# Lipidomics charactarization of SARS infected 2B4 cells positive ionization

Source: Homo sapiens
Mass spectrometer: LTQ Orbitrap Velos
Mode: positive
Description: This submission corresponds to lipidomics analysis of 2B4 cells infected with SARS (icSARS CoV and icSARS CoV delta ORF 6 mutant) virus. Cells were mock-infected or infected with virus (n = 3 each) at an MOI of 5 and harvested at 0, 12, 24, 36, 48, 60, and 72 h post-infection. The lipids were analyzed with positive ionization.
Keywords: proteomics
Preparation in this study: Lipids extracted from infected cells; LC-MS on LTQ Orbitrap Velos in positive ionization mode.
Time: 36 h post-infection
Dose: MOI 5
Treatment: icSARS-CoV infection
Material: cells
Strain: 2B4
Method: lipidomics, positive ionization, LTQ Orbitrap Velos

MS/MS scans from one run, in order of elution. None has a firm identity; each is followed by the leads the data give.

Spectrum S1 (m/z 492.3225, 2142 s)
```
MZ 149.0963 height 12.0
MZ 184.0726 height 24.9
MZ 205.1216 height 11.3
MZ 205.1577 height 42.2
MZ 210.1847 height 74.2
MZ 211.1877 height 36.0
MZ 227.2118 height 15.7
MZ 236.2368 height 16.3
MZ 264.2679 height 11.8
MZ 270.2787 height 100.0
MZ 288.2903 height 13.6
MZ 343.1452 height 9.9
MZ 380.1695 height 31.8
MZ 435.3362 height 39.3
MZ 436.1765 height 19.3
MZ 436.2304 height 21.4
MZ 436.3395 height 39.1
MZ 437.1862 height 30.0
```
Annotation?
Best ion formula, uncertain: C28H47NO4P+. This ion alone may not settle the call.
Assigned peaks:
149.0963 = C10H13O+
184.0726 = C5H15NO4P+
205.1577 = C14H21O+
210.1847 = C13H24NO+
236.2368 = C16H30N+
264.2679 = C18H34N+
270.2787 = C17H36NO+

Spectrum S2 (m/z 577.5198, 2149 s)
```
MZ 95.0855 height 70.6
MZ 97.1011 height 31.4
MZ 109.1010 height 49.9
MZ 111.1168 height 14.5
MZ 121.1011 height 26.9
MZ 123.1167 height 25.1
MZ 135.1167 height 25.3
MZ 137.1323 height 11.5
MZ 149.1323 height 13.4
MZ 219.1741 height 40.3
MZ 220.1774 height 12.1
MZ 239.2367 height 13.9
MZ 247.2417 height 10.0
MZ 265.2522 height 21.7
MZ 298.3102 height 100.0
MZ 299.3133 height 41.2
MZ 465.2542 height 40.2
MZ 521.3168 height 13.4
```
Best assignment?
Best ion formula, uncertain: C37H69O4+.
Assigned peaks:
95.0855 = C7H11+
97.1011 = C7H13+
109.1010 = C8H13+
111.1168 = C8H15+
121.1011 = C9H13+
123.1167 = C9H15+
135.1167 = C10H15+
137.1323 = C10H17+
149.1323 = C11H17+
219.1741 = C15H23O+
239.2367 = C16H31O+
247.2417 = C18H31+
265.2522 = C18H33O+

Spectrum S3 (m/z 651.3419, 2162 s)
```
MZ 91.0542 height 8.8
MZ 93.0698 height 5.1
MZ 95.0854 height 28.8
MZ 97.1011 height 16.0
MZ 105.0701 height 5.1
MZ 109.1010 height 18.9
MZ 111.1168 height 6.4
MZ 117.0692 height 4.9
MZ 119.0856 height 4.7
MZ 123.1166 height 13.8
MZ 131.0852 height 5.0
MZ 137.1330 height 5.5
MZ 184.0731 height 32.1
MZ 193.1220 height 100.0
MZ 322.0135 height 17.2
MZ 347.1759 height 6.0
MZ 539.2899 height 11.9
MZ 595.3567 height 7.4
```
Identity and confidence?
Fragments with one fitting formula: 137.1330 C10H17+, 123.1166 C9H15+, 111.1168 C8H15+, 109.1010 C8H13+, 105.0701 C8H9+, 97.1011 C7H13+, 95.0854 C7H11+, 93.0698 C7H9+, 91.0542 C7H7+. Formula: undetermined. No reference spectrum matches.

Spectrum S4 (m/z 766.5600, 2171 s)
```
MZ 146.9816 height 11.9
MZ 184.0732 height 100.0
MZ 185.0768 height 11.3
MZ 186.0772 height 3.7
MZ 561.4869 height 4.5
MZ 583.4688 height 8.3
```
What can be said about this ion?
C40H81NO10P+; most likely C40H80NO10P as [M+H]+. No structure assigned.
Assigned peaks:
184.0732 = C5H15NO4P+

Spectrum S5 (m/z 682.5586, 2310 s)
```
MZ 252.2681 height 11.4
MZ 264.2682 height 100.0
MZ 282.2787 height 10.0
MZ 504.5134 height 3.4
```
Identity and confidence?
Likely the lipid HexCer 34:1;O2 (C40H77NO8, [M+H-H2O]+).
Assigned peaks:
252.2681 = C17H34N+
264.2682 = C18H34N+
282.2787 = C18H36NO+

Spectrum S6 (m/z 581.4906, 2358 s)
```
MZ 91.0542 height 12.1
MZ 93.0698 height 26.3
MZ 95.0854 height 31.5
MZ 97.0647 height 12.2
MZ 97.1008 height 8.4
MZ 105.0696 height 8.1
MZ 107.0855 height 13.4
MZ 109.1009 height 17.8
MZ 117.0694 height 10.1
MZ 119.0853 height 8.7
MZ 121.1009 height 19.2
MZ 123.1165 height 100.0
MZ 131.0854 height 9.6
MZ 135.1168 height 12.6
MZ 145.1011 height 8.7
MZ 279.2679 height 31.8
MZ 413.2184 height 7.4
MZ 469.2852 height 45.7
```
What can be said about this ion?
Fragments with one fitting formula: 145.1011 C11H13+, 135.1168 C10H15+, 131.0854 C10H11+, 123.1165 C9H15+, 121.1009 C9H13+, 119.0853 C9H11+, 117.0694 C9H9+, 109.1009 C8H13+, 107.0855 C8H11+, 105.0696 C8H9+, 97.1008 C7H13+, 97.0647 C6H9O+, 95.0854 C7H11+, 93.0698 C7H9+, 91.0542 C7H7+. Formula: undetermined. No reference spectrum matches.

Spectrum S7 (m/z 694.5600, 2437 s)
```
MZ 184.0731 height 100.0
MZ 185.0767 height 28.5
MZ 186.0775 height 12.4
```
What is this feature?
Likely the lipid PC O-30:0 (C38H78NO7P, [M+H]+). The selected precursor is its M+2 isotope peak.

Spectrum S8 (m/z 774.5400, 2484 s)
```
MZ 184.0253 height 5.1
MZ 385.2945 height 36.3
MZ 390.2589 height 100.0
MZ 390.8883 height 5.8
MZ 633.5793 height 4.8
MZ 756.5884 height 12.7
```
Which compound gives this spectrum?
Composition C45H77NO7P+; not identified further. A better scan would help confirm this.
